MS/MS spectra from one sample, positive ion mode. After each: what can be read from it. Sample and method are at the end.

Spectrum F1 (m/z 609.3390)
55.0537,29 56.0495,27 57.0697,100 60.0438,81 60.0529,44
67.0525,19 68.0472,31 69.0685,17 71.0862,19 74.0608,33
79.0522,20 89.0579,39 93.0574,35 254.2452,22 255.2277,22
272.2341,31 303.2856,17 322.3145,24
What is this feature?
Best ion formula, uncertain: C34H50NaO8+. A better scan would help confirm this. Much of the strong signal is not assigned to this ion. Observed at 860 s.

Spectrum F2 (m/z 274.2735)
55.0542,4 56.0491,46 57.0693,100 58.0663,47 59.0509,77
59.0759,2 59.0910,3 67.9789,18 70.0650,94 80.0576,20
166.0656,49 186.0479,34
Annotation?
[M+H]+ of C16H35NO2; a weak lead is Lauryldiethanolamine, CCCCCCCCCCCCN(CCO)CCO or something close to it. Observed at 855 s.

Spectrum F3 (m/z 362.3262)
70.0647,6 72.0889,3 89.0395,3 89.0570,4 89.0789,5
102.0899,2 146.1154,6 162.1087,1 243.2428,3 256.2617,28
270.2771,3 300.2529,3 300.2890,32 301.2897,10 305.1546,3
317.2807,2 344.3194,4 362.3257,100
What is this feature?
The ion is C20H44NO4+. A better scan would help confirm this. Observed at 855 s.

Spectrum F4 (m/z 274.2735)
57.0689,100 [C4H9+] 70.0640,14 77.0394,5 95.0589,4 111.8680,6
190.9477,10 207.1034,13 231.1043,9
Best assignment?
Best ion formula, uncertain: C16H36NO2+. Confidence 0.82. Observed at 867 s.

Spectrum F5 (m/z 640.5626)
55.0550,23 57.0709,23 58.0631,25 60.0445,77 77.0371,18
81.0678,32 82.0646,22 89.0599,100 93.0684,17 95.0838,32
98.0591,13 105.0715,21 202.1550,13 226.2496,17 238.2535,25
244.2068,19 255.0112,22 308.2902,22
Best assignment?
Small ions: 89.0599 C4H9O2+, 82.0646 C5H8N+, 60.0445 C2H6NO+, 55.0550 C4H7+. Commonly read as 89.0599 (polyethylene glycol unit), though other structures fit. No confident formula. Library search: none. Observed at 862 s.

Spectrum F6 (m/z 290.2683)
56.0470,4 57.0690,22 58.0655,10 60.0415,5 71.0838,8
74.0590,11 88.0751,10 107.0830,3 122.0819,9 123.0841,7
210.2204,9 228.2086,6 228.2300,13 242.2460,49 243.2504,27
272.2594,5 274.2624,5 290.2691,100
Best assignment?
The ion is C16H36NO3+. A better scan would help confirm this. Observed at 866 s.

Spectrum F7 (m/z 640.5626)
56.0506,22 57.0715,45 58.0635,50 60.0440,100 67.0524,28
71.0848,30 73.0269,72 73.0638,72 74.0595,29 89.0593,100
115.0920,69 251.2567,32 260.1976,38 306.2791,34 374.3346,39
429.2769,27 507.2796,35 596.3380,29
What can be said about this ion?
Small ions: 89.0593 C4H9O2+, 74.0595 C3H8NO+, 71.0848 C5H11+, 60.0440 C2H6NO+. Commonly read as 89.0593 (polyethylene glycol unit), though other structures fit. No confident formula. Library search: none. Observed at 861 s.

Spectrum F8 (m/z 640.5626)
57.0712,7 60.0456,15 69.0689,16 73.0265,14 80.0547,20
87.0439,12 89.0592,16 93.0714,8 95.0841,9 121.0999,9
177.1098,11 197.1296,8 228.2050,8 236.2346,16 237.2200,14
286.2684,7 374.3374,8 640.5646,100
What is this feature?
Small ions: 89.0592 C4H9O2+, 87.0439 C4H7O2+, 69.0689 C5H9+. Commonly read as 89.0592 (polyethylene glycol unit), though other structures fit. No confident formula. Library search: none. Observed at 862 s.

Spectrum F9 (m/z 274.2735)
57.0704,100 [C4H9+] 58.0662,52 68.0494,27 [C4H6N+] 69.0687,36 70.0651,40 [C4H8N+]
119.0885,6 122.0697,35
Identity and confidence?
[M+H]+ of C16H35NO2; a weak lead is Lauryldiethanolamine, CCCCCCCCCCCCN(CCO)CCO or something close to it. Confidence 0.65. Observed at 865 s.
Possible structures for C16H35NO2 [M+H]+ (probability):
Lauryldiethanolamine, CCCCCCCCCCCCN(CCO)CCO, p=0.28
3-[decyl(3-hydroxypropyl)amino]propan-1-ol, CCCCCCCCCCN(CCCO)CCCO, p=0.03
other, p=0.69

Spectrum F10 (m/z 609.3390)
56.0495,38 57.0703,35 [C4H9+] 58.0410,37 60.0444,52 62.9275,35
71.0859,100 [C5H11+] 73.0281,84 [C3H5O2+] 81.0685,47 83.0847,37 [C6H11+] 87.0445,42 [C4H7O2+]
89.0591,98 99.0429,44 123.0389,44 161.1178,50 [C8H17O3+] 237.0225,39
243.1244,40 272.2354,63 326.2836,40
What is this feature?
Best ion formula, uncertain: C34H50NaO8+. A better scan would help confirm this. Confidence 0.71. Observed at 866 s.

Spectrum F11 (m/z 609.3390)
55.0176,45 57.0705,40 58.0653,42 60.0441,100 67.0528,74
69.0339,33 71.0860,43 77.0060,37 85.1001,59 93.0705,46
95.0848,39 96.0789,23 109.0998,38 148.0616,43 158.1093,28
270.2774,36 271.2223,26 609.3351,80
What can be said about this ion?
Small ions: 95.0848 C7H11+, 93.0705 C7H9+, 71.0860 C5H11+, 69.0339 C4H5O+, 60.0441 C2H6NO+, 58.0653 C3H8N+, 57.0705 C4H9+, 55.0176 C3H3O+. No confident formula. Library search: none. Observed at 854 s.

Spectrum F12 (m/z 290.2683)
56.0488,15 [C3H6N+] 57.0342,6 [C3H5O+] 58.0653,24 [C3H8N+] 60.0442,10 [C2H6NO+] 71.0861,13 [C5H11+]
74.0590,7 [C3H8NO+] 86.0598,12 [C4H8NO+] 90.0536,6 99.1162,11 [C7H15+] 102.0905,8 [C5H12NO+]
118.0861,5 [C5H12NO2+] 122.0808,39 [C4H12NO3+] 228.2301,23 242.2465,42 [C15H32NO+ (loss of CH4O2)] 243.2502,14
246.2465,6 272.2562,9 290.2683,100 [C16H36NO3+ (precursor)]
Which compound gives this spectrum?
Best ion formula, uncertain: C16H36NO3+. Confidence 0.88. Observed at 860 s.

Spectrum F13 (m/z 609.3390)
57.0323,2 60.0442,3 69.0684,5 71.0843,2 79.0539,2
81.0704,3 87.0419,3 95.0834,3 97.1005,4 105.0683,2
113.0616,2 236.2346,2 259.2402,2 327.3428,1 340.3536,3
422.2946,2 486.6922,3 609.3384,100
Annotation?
Best ion formula, uncertain: C34H50NaO8+. Observed at 859 s.

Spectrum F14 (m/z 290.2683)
56.0501,10 [C3H6N+] 57.0529,6 57.0698,10 [C4H9+] 58.0647,18 [C3H8N+] 71.0846,4 [C5H11+]
74.0588,22 85.1007,9 [C6H13+] 86.0594,6 [C4H8NO+] 88.0757,55 [C4H10NO+] 100.0741,8
118.0858,13 [C5H12NO2+] 122.0808,12 [C4H12NO3+] 156.1375,7 [C9H18NO+] 210.2189,4 228.2310,6 [C14H30NO+ (loss of C2H6O2)]
242.2469,74 [C15H32NO+ (loss of CH4O2)] 243.2499,28 290.2681,100 [C16H36NO3+ (precursor)]
Identity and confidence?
[M+H]+ of C16H35NO3; a weak lead is N,N-bis(2-hydroxyethyl)dodecan-1-amine oxide, CCCCCCCCCCCC[N+]([O-])(CCO)CCO or something close to it. Likely class: Organonitrogen compounds. Confidence 0.51. Observed at 857 s.
Possible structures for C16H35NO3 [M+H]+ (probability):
N,N-bis(2-hydroxyethyl)dodecan-1-amine oxide, CCCCCCCCCCCC[N+]([O-])(CCO)CCO, p=0.44
other, p=0.56

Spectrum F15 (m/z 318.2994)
55.0538,26 [C4H7+] 57.0699,100 [C4H9+] 58.0662,40 58.0746,51 60.0445,38
69.0698,26 [C5H9+] 70.0657,98 71.0680,39 88.0744,14 90.0558,22
99.9036,21 102.0900,22 104.0481,4 122.0571,11 130.0628,14
136.0226,30 156.0777,9 215.0692,6
What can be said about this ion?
Best ion formula, uncertain: C18H40NO3+. Confidence 0.81. Observed at 868 s.

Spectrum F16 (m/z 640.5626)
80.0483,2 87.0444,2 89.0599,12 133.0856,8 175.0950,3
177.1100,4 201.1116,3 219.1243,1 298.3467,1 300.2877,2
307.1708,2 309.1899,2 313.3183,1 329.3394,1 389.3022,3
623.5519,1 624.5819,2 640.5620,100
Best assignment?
Small ions: 89.0599 C4H9O2+, 87.0444 C4H7O2+. Commonly read as 89.0599 (polyethylene glycol unit), though other structures fit. No confident formula. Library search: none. Observed at 861 s.

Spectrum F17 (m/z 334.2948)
56.0496,18 [C3H6N+] 57.0701,16 [C4H9+] 58.0659,13 [C3H8N+] 60.0441,15 [C2H6NO+] 72.0812,16 [C4H10N+]
74.0589,8 84.0806,11 [C5H10N+] 88.0754,100 [C4H10NO+] 89.0791,2 132.0995,15
163.1089,13 170.0917,10 212.2355,12 222.2216,4 236.2364,8 [C16H30N+ (loss of C2H10O4)]
242.2461,18 258.9599,13 317.1130,3
What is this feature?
Best ion formula, uncertain: C18H40NO4+. Confidence 0.81. Observed at 867 s.
Possible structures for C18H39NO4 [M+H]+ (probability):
CCCCCCOCC(O)CNC(C)COC(C)COCCC, p=0.11
other, p=0.89

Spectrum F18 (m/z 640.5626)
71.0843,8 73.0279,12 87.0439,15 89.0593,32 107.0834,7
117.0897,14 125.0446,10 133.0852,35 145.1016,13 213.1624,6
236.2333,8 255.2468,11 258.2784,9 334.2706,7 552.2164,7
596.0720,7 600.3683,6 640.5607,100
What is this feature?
Small ions: 145.1016 C11H13+, 89.0593 C4H9O2+, 87.0439 C4H7O2+, 73.0279 C3H5O2+. Commonly read as 89.0593 (polyethylene glycol unit), though other structures fit. No confident formula. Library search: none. Observed at 861 s.

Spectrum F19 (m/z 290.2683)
51.0229,28 [C4H3+] 55.0539,4 56.0490,89 [C3H6N+] 57.0709,100 74.0585,9
86.0598,54 [C4H8NO+] 89.0774,65 107.0707,38 [C4H11O3+]
Which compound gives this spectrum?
Ion C16H36NO3+, likely [M+H]+ of C16H35NO3; structure open. A better scan would help confirm this. Confidence 0.71. Observed at 866 s.
Possible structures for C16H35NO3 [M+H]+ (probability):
2-[2-hydroxyethyl(3-nonoxypropyl)amino]ethanol, CCCCCCCCCOCCCN(CCO)CCO, p=0.09
2-[decyl-[2-(2-hydroxyethoxy)ethyl]amino]ethanol, CCCCCCCCCCN(CCO)CCOCCO, p=0.03
2-[2-decoxyethyl(2-hydroxyethyl)amino]ethanol, CCCCCCCCCCOCCN(CCO)CCO, p=0.03
other, p=0.85

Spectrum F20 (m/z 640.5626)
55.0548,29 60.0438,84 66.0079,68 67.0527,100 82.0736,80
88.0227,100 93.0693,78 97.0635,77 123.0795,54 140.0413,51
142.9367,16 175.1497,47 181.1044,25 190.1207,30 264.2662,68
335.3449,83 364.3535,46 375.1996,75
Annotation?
Small ions: 93.0693 C7H9+, 60.0438 C2H6NO+, 55.0548 C4H7+. No confident formula. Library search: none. Observed at 858 s.

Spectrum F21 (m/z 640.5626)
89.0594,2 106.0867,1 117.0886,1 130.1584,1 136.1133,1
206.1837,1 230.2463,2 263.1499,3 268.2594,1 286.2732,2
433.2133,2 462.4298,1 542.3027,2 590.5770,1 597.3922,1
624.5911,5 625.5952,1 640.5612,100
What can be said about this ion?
Small ions: 130.1584 C8H20N+, 106.0867 C4H12NO2+, 89.0594 C4H9O2+. Commonly read as 89.0594 (polyethylene glycol unit), though other structures fit. No confident formula. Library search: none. Observed at 857 s.

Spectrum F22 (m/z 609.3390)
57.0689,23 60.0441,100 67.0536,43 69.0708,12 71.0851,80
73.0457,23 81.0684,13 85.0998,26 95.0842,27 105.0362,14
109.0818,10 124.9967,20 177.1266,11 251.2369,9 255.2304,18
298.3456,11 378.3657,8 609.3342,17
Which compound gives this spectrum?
Best ion formula, uncertain: C34H50NaO8+. A better scan would help confirm this. Observed at 859 s.

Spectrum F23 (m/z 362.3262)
55.0553,9 56.0487,12 [C3H6N+] 57.0693,90 [C4H9+] 58.0630,11 69.0696,17 [C5H9+]
70.0651,100 [C4H8N+] 71.0845,22 84.0810,10 [C5H10N+] 86.0953,21 88.0753,24 [C4H10NO+]
89.0582,7 102.0893,17 132.1006,23 135.0792,8 152.1138,14
212.2328,10 256.2634,18 [C16H34NO+] 300.2850,18
Best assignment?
Best ion formula, uncertain: C20H44NO4+. A better scan would help confirm this. Confidence 0.89. Observed at 855 s.

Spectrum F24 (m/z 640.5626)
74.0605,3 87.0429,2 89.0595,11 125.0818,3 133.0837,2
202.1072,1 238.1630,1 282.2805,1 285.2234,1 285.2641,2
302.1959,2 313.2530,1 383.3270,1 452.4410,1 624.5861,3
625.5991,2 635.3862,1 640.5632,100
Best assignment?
Small ions: 125.0818 C5H9N4+, 89.0595 C4H9O2+, 74.0605 C3H8NO+. Commonly read as 89.0595 (polyethylene glycol unit), though other structures fit. No confident formula. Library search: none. Observed at 862 s.

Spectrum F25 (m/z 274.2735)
55.0549,16 [C4H7+] 57.0341,17 [C3H5O+] 57.0698,35 [C4H9+] 58.0668,24 59.0497,8 [C3H7O+]
68.0492,2 69.0699,7 [C5H9+] 70.0656,100 [C4H8N+] 77.0380,11 91.0514,18
148.0218,13 192.0798,13
Best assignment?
[M+H]+ of C16H35NO2; a weak lead is Lauryldiethanolamine, CCCCCCCCCCCCN(CCO)CCO or something close to it. Likely class: Fatty Acyls. Confidence 0.61. Observed at 863 s.
Possible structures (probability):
Lauryldiethanolamine, CCCCCCCCCCCCN(CCO)CCO as [M+H]+, p=0.22
Ethyl myristate, CCCCCCCCCCCCCC(=O)OCC as [M+NH4]+, p=0.14
other, p=0.64

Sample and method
Source: Tunicata
Mass spectrometer: 6545 Q-TOF LC/MS
Preparation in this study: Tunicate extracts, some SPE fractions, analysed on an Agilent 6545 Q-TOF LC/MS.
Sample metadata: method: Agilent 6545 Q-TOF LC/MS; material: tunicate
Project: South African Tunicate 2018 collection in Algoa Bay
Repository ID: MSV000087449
